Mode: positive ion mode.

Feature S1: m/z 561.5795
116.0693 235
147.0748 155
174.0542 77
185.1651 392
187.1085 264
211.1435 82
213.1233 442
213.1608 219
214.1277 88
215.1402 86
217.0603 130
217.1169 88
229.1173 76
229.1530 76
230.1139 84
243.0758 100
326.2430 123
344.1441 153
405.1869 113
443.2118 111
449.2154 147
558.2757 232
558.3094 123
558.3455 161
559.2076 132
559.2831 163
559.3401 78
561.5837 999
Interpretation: Fragments with one fitting formula: 116.0693 C5H10NO2+. No confident formula. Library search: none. tR 268 s.

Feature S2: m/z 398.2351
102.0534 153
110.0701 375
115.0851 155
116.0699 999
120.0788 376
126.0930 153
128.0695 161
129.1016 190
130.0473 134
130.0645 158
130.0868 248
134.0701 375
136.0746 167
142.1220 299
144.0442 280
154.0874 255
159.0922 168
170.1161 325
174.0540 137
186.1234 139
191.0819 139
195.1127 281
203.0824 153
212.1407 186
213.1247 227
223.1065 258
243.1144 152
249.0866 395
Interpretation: Fragments with one fitting formula: 116.0699 C5H10NO2+, 115.0851 C5H11N2O+, 102.0534 C4H8NO2+. No confident formula. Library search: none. tR 269 s.

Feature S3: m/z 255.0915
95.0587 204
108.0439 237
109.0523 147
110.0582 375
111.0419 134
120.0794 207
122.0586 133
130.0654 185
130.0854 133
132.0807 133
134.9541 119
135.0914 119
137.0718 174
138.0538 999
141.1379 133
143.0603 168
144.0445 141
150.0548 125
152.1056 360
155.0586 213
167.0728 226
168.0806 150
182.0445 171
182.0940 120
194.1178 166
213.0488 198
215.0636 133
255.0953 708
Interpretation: No confident formula. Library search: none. tR 300 s.

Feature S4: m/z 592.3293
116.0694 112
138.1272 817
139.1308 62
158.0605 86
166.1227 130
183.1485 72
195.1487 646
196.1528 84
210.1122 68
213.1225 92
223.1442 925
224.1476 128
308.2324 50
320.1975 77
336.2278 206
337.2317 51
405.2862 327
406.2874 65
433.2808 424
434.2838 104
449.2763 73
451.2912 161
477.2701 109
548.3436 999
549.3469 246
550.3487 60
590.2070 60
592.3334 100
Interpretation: Losses from the precursor: CO2 to 548.3436. Fragments with one fitting formula: 116.0694 C5H10NO2+. No confident formula. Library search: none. tR 309 s.

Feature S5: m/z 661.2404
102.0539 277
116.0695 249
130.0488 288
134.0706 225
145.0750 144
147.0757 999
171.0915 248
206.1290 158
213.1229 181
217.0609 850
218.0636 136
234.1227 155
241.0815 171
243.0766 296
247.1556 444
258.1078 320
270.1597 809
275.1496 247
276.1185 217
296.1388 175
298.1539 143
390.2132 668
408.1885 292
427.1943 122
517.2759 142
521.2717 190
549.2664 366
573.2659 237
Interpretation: Fragments with one fitting formula: 116.0695 C5H10NO2+, 102.0539 C4H8NO2+. No confident formula. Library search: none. tR 315 s.

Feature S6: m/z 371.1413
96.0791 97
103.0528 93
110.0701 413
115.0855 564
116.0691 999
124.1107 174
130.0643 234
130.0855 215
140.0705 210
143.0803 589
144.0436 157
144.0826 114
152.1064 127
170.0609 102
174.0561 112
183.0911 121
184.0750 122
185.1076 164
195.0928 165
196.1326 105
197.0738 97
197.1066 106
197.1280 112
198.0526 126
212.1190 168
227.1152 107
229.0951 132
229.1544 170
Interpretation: Fragments with one fitting formula: 116.0691 C5H10NO2+, 115.0855 C5H11N2O+. Formula candidates: C20H23N2O3S+ (score 0.20, explains 100%); C16H23N2O8+ (score 0.11, explains 96%). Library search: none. tR 316 s.

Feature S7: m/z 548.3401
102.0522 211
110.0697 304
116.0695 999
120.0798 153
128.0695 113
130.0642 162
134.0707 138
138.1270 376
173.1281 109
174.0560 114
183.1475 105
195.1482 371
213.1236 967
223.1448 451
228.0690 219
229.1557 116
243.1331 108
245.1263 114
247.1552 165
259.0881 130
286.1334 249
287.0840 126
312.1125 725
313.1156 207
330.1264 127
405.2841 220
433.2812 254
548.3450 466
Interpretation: Fragments with one fitting formula: 116.0695 C5H10NO2+. No confident formula. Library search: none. tR 317 s.

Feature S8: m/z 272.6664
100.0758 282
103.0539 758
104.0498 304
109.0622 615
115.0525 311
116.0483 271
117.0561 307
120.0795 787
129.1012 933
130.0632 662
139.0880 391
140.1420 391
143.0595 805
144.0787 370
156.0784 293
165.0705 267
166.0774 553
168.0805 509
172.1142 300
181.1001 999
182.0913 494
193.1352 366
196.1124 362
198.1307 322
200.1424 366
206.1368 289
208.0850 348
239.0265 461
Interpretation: No confident formula. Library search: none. tR 325 s.

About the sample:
Species: Photorhabdus or Xenorhabdus
MS platform: impact
Study design: A screen of 114 Photorhabdus and Xenorhabdus strains from Thailand, each extracted with methanol after growth in two different media. The aim is to profile the secondary metabolites of the strains.
Preparation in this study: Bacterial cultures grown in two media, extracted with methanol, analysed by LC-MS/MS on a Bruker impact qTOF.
Method: Bruker impact qTOF LC-MS/MS
Material: bacterial culture extract
Extract: methanol
Dataset: PhotoXeno Thai screen
